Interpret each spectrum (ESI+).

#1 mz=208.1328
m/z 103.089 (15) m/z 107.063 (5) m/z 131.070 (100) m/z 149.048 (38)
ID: Tentative composition C12H18NO2+. A better scan would help confirm this. Much of the strong signal is not assigned to this ion. Observed at 507 s.

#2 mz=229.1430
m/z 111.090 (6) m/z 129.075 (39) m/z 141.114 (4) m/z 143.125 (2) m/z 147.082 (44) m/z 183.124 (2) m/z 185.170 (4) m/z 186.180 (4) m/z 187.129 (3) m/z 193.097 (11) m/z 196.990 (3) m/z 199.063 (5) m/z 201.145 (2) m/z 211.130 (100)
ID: Tentative composition C12H21O4+. A better scan would help confirm this. Observed at 506 s.

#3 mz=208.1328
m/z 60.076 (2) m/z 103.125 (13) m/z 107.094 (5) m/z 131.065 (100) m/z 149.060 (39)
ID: Tentative composition C12H18NO2+. A better scan would help confirm this. Much of the strong signal is not assigned to this ion. Observed at 506 s.

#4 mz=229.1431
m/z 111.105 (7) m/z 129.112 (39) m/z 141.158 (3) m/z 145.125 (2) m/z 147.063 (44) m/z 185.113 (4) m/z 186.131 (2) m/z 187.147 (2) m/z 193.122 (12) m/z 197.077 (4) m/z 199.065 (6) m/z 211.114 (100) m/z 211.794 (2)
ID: Ion formula C12H21O4+; adduct and structure open. A better scan would help confirm this. Much of the strong signal is not assigned to this ion. Observed at 508 s.

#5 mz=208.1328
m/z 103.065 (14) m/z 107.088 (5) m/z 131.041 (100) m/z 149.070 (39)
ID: Tentative composition C12H18NO2+. A better scan would help confirm this. Much of the strong signal is not assigned to this ion. Observed at 508 s.

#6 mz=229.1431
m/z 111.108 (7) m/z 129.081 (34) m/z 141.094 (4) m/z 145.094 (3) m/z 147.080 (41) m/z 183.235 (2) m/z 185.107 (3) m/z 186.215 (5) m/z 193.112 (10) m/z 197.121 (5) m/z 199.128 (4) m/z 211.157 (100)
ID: Tentative composition C12H21O4+. A better scan would help confirm this. Much of the strong signal is not assigned to this ion. Observed at 505 s.

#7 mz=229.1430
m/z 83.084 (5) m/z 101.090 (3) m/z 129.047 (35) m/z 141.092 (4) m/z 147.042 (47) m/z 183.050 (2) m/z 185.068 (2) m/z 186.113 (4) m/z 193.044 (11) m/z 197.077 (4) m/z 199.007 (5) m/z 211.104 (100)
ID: Tentative composition C12H21O4+. A better scan would help confirm this. Much of the strong signal is not assigned to this ion. Observed at 503 s.

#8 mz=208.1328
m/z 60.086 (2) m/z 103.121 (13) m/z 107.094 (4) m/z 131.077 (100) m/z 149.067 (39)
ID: Tentative composition C12H18NO2+. A better scan would help confirm this. Much of the strong signal is not assigned to this ion. Observed at 502 s.

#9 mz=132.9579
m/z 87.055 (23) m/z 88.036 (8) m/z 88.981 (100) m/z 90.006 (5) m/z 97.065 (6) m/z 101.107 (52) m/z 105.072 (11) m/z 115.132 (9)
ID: Reads as inorganic or metal-containing ion. A better scan would help confirm this. Observed at 506 s.

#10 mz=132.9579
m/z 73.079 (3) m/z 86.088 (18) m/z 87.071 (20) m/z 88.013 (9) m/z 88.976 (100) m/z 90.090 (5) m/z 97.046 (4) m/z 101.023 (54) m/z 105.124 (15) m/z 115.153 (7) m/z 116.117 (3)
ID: Reads as inorganic or metal-containing ion. A better scan would help confirm this. Observed at 502 s.

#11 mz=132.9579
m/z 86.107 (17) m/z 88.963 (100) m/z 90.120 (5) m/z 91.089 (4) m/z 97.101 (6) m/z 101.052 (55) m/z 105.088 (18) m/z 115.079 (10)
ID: Reads as inorganic or metal-containing ion. A better scan would help confirm this. Observed at 509 s.

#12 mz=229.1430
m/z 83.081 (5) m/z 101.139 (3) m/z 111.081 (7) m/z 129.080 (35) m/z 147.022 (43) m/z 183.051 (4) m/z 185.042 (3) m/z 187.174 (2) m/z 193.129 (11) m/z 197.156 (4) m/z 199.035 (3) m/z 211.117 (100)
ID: Ion formula C12H21O4+; adduct and structure open. A better scan would help confirm this. Much of the strong signal is not assigned to this ion. Observed at 501 s.

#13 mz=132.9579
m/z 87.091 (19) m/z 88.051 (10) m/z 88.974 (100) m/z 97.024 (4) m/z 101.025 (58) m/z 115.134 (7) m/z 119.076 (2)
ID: Reads as inorganic or metal-containing ion. A better scan would help confirm this. Observed at 507 s.

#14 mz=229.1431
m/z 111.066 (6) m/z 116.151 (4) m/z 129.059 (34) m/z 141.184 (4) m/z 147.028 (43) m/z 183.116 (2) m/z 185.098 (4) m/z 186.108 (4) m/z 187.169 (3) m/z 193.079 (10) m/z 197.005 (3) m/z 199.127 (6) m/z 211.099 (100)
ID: Tentative composition C12H21O4+. A better scan would help confirm this. Much of the strong signal is not assigned to this ion. Observed at 509 s.

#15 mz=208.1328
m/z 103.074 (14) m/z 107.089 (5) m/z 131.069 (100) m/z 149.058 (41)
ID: Tentative composition C12H18NO2+. A better scan would help confirm this. Much of the strong signal is not assigned to this ion. Observed at 501 s.

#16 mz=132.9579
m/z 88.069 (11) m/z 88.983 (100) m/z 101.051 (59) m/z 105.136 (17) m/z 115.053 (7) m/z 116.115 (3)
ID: Reads as inorganic or metal-containing ion. A better scan would help confirm this. Observed at 505 s.

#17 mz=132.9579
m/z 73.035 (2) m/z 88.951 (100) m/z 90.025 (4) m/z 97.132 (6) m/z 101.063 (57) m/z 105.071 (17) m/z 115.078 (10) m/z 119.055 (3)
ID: Reads as inorganic or metal-containing ion. A better scan would help confirm this. Observed at 508 s.

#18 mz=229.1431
m/z 111.059 (5) m/z 129.056 (38)[C6H9O3+] m/z 141.150 (4) m/z 145.047 (2) m/z 147.075 (45) m/z 183.213 (2) m/z 185.074 (3) m/z 186.075 (3) m/z 187.215 (2) m/z 193.087 (15) m/z 197.167 (2) m/z 199.029 (4) m/z 201.129 (2) m/z 211.131 (100)[C12H19O3+]
ID: Likely formula C12H20O4 ([M+H]+, ion C12H21O4+). Observed at 504 s.

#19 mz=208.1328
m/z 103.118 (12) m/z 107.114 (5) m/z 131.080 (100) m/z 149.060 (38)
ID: Tentative composition C12H18NO2+. A better scan would help confirm this. Much of the strong signal is not assigned to this ion. Observed at 504 s.

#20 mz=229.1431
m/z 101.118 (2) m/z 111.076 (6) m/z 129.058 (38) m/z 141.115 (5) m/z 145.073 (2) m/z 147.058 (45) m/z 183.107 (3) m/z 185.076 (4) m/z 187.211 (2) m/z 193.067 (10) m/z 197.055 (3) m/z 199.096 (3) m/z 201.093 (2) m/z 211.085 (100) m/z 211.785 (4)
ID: Tentative composition C12H21O4+. A better scan would help confirm this. Much of the strong signal is not assigned to this ion. Observed at 502 s.

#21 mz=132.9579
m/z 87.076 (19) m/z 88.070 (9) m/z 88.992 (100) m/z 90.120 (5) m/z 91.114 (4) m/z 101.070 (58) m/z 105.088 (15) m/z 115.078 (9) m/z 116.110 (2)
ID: Reads as inorganic or metal-containing ion. A better scan would help confirm this. Observed at 503 s.

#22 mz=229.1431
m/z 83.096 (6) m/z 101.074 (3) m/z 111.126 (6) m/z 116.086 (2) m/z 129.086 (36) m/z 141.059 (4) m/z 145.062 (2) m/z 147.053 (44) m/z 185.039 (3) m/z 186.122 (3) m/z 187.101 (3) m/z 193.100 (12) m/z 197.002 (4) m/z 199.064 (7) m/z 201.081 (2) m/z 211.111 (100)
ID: Ion formula C12H21O4+; adduct and structure open. A better scan would help confirm this. Much of the strong signal is not assigned to this ion. Observed at 507 s.

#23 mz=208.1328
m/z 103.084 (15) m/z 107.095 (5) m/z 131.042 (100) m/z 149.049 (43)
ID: Tentative composition C12H18NO2+. A better scan would help confirm this. Much of the strong signal is not assigned to this ion. Observed at 505 s.

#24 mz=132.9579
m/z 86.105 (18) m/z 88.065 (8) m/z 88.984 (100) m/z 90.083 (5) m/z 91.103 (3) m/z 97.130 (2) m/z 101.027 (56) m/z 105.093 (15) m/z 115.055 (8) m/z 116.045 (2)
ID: Reads as inorganic or metal-containing ion. A better scan would help confirm this. Observed at 504 s.

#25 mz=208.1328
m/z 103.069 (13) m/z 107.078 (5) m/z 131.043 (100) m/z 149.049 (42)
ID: Tentative composition C12H18NO2+. A better scan would help confirm this. Much of the strong signal is not assigned to this ion. Observed at 503 s.

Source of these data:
Organism: Homo sapiens
Instrument: LTQ Orbitrap Velos (Thermo Scientific)
Material: maternal plasma
Dataset: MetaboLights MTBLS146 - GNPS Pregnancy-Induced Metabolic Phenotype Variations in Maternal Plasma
